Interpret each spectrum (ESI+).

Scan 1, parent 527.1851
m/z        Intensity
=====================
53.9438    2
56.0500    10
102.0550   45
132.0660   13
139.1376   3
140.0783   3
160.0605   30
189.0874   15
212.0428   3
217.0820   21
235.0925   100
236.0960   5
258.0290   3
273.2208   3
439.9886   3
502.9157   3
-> Fragments with one fitting formula: 160.0605 C6H10NO4+, 132.0660 C5H10NO3+, 102.0550 C4H8NO2+, 56.0500 C3H6N+. RT = 1.1 min

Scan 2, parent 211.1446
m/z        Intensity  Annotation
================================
70.0655    21         C4H8N+
86.0966    57         C5H12N+
87.0998    2
88.0758    3          C4H10NO+
93.0699    2
94.0653    24         C6H8N+
98.0602    10         C5H8NO+
109.0649   4          C7H9O+
114.0916   4          C6H12NO+
115.0756   3          C6H11O2+
119.0607   34
123.0806   2          C8H11O+
136.0481   2
138.1282   7          C9H16N+
151.1121   3          C10H15O+
154.0737   3
155.1544   4          C9H19N2+
165.0912   2
183.1496   18         C10H19N2O+
194.1180   3          C11H16NO2+
195.0925   14
211.1445   100        C11H19N2O2+ precursor
-> Tentatively Cyclo(proline-leucine), CC(C)CC1NC(=O)C2CCCN2C1=O or a related isomer (C11H18N2O2, [M+H]+). Likely class: Carboxylic acids and derivatives. RT = 2.4 min.
Chance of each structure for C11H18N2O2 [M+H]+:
- Cyclo(proline-leucine), CC(C)CC1NC(=O)C2CCCN2C1=O (61%)
- something else (39%)

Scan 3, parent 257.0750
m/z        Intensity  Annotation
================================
83.8735    3
86.0965    3
89.0599    3
91.8878    4
91.8901    3
112.0996   4
123.9132   3
160.8324   3
167.0857   11         C13H11+
181.0580   3
239.0639   41         C14H11N2S+
240.0673   4
240.9341   3
257.0745   100        C14H13N2OS+ precursor
-> Likely formula C14H12N2OS ([M+H]+, ion C14H13N2OS+). This scan alone may not settle the call. RT = 1.1 min.
Chance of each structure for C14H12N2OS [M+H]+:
- [2-amino-5-(1,3-benzothiazol-2-yl)phenyl]methanol, Nc1ccc(-c2nc3ccccc3s2)cc1CO (8%)
- OCc1nc2ccc(Sc3ccccc3)cc2[nH]1 (in silico) (7%)
- something else (85%)

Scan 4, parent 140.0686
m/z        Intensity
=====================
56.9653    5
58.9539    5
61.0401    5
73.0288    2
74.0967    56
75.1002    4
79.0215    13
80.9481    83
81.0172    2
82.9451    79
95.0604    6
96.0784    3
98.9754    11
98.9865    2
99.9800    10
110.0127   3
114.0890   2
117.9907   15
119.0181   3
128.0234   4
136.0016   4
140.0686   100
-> Fragments with one fitting formula: 95.0604 C5H7N2+. RT = 0.3 min

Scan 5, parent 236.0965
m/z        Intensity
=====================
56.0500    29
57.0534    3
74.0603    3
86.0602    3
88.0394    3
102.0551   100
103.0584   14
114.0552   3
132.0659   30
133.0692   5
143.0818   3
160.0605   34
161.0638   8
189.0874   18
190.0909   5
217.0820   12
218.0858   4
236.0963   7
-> [M+H]+ of C8H14N2O6; best candidate, uncertain: Ethylenediaminetriacetic acid, O=C(O)CNCCN(CC(=O)O)CC(=O)O. Likely class: Carboxylic acids and derivatives. The selected precursor is its M+1 isotope peak. RT = 0.8 min

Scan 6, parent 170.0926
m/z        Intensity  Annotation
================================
68.0498    6          C4H6N+
70.0403    8
96.0682    9
97.0761    4          C5H9N2+
98.0350    12         C3H4N3O+
99.0191    5          C3H3N2O2+
100.1121   12
109.0762   29         C6H9N2+
114.0552   45         C5H8NO2+
123.0556   5          C6H7N2O+
124.0872   100        C6H10N3+
125.0712   16         C6H9N2O+
125.0905   6
126.0301   50         C4H4N3O2+
126.1030   5          C6H12N3+
127.0335   8
141.0411   84
142.0382   7
142.0444   14
152.0093   24
153.0126   5
170.0925   40         C7H12N3O2+ precursor
-> [M+H]+ of C7H11N3O2; best candidate, uncertain: 1-Methyl-L-histidine, Cn1cnc(CC(N)C(=O)O)c1. RT = 0.3 min.
Chance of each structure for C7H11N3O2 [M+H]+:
- 1-Methyl-L-histidine, Cn1cnc(CC(N)C(=O)O)c1 (51%)
- 3-methylhistidine, Cn1cncc1CC(N)C(=O)O (28%)
- something else (21%)

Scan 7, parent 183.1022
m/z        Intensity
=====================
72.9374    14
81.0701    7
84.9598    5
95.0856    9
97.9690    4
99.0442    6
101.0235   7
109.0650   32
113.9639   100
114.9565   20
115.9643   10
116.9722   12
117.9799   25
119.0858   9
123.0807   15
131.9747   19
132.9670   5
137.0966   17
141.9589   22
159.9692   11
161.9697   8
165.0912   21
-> Tentative composition C10H15O3+. This scan alone may not settle the call. Some main peaks are unassigned, so the spectrum may be mixed. RT = 2.4 min

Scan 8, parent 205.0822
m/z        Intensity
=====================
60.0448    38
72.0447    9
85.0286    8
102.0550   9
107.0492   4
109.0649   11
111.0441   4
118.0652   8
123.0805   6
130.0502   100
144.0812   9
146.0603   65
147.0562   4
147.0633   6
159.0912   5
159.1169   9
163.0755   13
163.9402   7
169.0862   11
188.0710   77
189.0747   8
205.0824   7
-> Tentative composition C7H13N2O5+. Some main peaks are unassigned, so the spectrum may be mixed. RT = 1.5 min

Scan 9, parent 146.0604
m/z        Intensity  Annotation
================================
71.0495    2
81.0337    2          C5H5O+
82.0653    1
83.0492    1
84.0445    5
84.0810    2
88.0394    2
91.0543    2          C7H7+
99.0442    7
100.0474   1
100.0758   1
100.1122   4
110.0602   2
111.0442   2
118.0653   6          C8H8N+
118.9676   1
128.0498   22         C9H6N+
128.0710   2
129.0530   3
130.0502   4
130.0865   1
146.0603   100        C9H8NO+ precursor
-> Tentative composition C9H8NO+. RT = 2.2 min

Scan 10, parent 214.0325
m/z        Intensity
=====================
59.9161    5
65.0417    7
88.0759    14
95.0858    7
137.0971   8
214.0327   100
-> Composition C6H9NNaO6+; not identified further. Another ion of the same compound would help confirm this. RT = 1.6 min

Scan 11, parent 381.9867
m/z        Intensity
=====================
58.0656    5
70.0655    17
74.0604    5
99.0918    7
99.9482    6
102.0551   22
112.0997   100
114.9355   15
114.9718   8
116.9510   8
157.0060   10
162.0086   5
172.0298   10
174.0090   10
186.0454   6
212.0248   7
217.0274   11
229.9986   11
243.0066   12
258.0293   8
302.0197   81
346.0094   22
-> Likely iron adduct ion: FeC13H12NO9+. RT = 0.4 min

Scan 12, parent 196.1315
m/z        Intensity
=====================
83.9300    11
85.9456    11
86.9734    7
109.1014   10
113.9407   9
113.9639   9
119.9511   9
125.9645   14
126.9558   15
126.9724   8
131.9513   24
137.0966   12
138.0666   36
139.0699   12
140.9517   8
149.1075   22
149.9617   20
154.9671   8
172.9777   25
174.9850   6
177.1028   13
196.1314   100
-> Tentative composition C9H19NNaO2+. Another ion of the same compound would help confirm this. RT = 2.4 min

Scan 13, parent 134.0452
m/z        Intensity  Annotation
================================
55.9349    4
59.0497    4
60.0449    30         C2H6NO+
63.9738    2
70.0656    7
73.0288    2
74.9379    3
78.9974    5
79.0545    4
86.0966    5
87.0999    14
88.0394    100        C3H6NO2+
89.0428    4
90.0010    3
91.0545    4
97.0079    9
106.9923   10
107.0859   4
115.9644   11
116.0708   4
125.0031   11
-> Likely Iminodiacetic acid, O=C(O)CNCC(=O)O (C4H7NO4, [M+H]+). Likely class: Carboxylic acids and derivatives. RT = 2.0 min.
Chance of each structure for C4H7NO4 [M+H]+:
- Iminodiacetic acid, O=C(O)CNCC(=O)O (80%)
- something else (20%)

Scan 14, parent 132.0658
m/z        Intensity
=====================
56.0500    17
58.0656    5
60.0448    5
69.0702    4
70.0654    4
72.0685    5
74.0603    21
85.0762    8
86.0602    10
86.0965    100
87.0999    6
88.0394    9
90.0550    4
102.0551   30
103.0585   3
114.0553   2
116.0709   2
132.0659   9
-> Tentative composition C5H10NO3+. Some main peaks are unassigned, so the spectrum may be mixed. RT = 0.9 min

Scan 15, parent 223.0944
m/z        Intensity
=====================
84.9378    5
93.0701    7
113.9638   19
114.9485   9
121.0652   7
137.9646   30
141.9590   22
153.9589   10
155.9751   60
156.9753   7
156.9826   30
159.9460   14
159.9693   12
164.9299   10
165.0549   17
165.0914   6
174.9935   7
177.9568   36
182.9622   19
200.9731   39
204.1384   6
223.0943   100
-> Reads as inorganic or metal-containing ion. RT = 2.4 min

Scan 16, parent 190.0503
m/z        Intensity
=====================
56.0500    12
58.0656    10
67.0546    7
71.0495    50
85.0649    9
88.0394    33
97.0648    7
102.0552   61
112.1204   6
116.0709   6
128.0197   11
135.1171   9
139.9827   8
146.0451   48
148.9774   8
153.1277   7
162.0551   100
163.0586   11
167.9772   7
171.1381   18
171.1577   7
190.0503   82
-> Composition C10H8NO3+; not identified further. This scan alone may not settle the call. RT = 2.3 min

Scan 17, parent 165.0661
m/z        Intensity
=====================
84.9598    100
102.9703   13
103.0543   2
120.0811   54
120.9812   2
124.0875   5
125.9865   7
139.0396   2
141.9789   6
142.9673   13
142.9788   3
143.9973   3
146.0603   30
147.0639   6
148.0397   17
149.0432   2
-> Precursor loses NH3 to 148.0397. RT = 2.2 min

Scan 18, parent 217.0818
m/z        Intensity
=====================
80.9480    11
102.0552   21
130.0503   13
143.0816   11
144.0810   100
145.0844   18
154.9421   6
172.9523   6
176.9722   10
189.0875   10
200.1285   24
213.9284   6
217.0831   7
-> Composition C8H13N2O5+; not identified further. This scan alone may not settle the call. Some main peaks are unassigned, so the spectrum may be mixed. RT = 1.9 min

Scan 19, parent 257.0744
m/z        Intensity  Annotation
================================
86.0966    2          C5H12N+
97.0286    3          C5H5O2+
104.1072   7          C5H14NO+
108.0446   3          C6H6NO+
112.0996   2
115.0393   1
125.0713   12         C6H9N2O+
127.0505   11         C5H7N2O2+
143.0581   2
154.9694   3          C2N2NaO5+
156.0270   2          C4H7NNaO4+
167.0856   3
181.0591   2
182.0429   2          C6H9NNaO4+
189.0399   2          C7H9O6+
212.1286   2
216.0539   1
227.0641   1
239.0640   44         C8H12N2NaO5+
240.0677   4
240.0869   5
257.0746   100        C8H14N2NaO6+ precursor
-> [M+Na]+ of C8H14N2O6; best candidate, uncertain: Ethylenediaminetriacetic acid, O=C(O)CNCCN(CC(=O)O)CC(=O)O. Likely class: Carboxylic acids and derivatives. RT = 0.4 min.
Chance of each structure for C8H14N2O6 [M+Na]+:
- Ethylenediaminetriacetic acid, O=C(O)CNCCN(CC(=O)O)CC(=O)O (56%)
- something else (44%)

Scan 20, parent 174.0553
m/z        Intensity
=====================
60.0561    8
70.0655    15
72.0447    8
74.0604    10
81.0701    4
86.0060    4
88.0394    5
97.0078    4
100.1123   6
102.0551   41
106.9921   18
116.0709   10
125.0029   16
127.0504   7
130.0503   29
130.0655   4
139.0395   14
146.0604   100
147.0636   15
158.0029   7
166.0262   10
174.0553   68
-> Likely formula C10H7NO2 ([M+H]+, ion C10H8NO2+). RT = 1.3 min

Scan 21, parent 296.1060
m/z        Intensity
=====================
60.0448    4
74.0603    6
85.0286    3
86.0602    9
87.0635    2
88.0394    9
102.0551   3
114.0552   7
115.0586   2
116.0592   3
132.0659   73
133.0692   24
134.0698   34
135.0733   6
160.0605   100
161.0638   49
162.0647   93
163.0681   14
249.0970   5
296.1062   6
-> Fragments with one fitting formula: 132.0659 C5H10NO3+, 114.0552 C5H8NO2+, 88.0394 C3H6NO2+, 86.0602 C4H8NO+, 74.0603 C3H8NO+. RT = 1.2 min

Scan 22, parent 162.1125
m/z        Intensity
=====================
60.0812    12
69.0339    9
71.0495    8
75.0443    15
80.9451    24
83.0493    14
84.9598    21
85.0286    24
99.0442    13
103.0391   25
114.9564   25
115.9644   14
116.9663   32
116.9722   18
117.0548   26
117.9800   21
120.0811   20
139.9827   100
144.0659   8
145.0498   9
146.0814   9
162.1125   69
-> Composition C7H16NO3+; not identified further. Some main peaks are unassigned, so the spectrum may be mixed. RT = 1.9 min

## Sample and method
Sample origin: Homo sapiens
MS platform: Q Exactive
Study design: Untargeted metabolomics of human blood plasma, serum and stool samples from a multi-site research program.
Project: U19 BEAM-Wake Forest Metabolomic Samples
